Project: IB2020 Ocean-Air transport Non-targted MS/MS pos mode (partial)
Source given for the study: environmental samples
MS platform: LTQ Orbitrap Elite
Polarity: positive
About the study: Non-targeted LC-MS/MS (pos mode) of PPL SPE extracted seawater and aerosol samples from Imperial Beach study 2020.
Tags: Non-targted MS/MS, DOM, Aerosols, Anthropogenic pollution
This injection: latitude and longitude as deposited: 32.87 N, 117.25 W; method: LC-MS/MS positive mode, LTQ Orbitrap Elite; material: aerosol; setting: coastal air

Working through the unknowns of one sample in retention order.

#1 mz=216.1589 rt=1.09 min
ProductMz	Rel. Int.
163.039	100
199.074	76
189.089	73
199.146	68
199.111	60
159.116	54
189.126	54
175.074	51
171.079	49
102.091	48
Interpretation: Best ion formula, uncertain: C11H22NO3+. Some main peaks are unassigned, so the spectrum may be mixed.

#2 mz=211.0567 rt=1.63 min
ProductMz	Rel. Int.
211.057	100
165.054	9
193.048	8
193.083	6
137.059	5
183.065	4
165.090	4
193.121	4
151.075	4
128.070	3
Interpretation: No confident formula. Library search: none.

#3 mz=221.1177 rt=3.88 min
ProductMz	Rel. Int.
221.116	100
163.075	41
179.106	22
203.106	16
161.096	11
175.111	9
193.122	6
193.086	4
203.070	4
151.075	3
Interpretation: Losses from the precursor: H2O to 203.106, CH2O2 to 175.111, C2H4O2 to 161.096. Small ions: 151.075 C9H11O2+. No confident formula. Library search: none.

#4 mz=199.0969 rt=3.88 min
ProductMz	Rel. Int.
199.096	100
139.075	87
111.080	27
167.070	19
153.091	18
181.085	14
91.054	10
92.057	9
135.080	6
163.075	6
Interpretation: Losses from the precursor: H2O to 181.085, CH4O to 167.070, CH2O2 to 153.091, C2H4O2 to 139.075. Small ions: 167.070 C9H11O3+, 153.091 C9H13O2+, 139.075 C8H11O2+, 111.080 C7H11O+, 91.054 C7H7+. No confident formula. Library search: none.

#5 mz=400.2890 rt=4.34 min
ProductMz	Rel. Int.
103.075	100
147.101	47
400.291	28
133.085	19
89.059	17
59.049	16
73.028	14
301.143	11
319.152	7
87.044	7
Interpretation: Small ions: 147.101 C7H15O3+, 133.085 C6H13O3+, 103.075 C5H11O2+, 89.059 C4H9O2+, 73.028 C3H5O2+. Often a marker: 133.085 (polyethylene glycol unit), 89.059 (polyethylene glycol unit); isomers are possible. No confident formula. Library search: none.

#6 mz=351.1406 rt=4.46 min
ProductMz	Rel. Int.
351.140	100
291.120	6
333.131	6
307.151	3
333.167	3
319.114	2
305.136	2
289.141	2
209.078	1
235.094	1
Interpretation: Losses from the precursor: H2O to 333.131, CH4O to 319.114, CO2 to 307.151, C2H4O2 to 291.120. Likely formula C16H24O7 ([M+Na]+, ion C16H24NaO7+).

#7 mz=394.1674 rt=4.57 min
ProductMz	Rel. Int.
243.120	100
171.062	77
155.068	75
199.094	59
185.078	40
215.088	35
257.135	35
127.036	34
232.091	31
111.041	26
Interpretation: Formula candidates: C14H29NNaO10+ (score 0.10, explains 100%). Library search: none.

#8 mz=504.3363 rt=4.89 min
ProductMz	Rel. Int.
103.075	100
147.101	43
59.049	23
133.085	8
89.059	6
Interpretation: Peaks explained: 147.101 C7H15O3+, 133.085 C6H13O3+, 103.075 C5H11O2+, 89.059 C4H9O2+, 59.049 C3H7O+. Tentatively COCCOCCOCCOCCOCCOCCOCCOCCOCCOCCOC or a related isomer (C22H46O11, [M+NH4]+). Likely class: Organooxygen compounds.
Structure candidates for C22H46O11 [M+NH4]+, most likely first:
COCCOCCOCCOCCOCCOCCOCCOCCOCCOCCOC (41%)
something else (59%)
